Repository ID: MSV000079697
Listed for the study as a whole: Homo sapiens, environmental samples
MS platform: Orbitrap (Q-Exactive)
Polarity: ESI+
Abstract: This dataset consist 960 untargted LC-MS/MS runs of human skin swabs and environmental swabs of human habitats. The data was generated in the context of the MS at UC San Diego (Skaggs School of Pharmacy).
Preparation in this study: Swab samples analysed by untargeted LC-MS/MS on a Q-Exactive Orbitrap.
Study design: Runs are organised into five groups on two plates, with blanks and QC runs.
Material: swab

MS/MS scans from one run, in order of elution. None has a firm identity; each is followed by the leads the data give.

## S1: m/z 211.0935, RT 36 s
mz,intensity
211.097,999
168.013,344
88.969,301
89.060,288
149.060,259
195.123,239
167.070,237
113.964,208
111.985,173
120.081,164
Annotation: Low-mass fragments fit 89.060 C4H9O2+. Commonly read as 89.060 (polyethylene glycol unit), though other structures fit. No confident formula. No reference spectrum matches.

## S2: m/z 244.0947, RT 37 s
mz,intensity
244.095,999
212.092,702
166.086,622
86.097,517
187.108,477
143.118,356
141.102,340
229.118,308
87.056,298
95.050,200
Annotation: Ion formula probably C9H19KNO4+. This ion alone may not settle the call. Much of the strong signal is not assigned to this ion.

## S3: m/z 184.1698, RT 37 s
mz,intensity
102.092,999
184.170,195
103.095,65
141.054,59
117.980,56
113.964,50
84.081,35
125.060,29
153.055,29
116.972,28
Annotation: C11H22NO+; most likely C11H21NO as [M+H]+. No structure assigned. (p = 0.75)
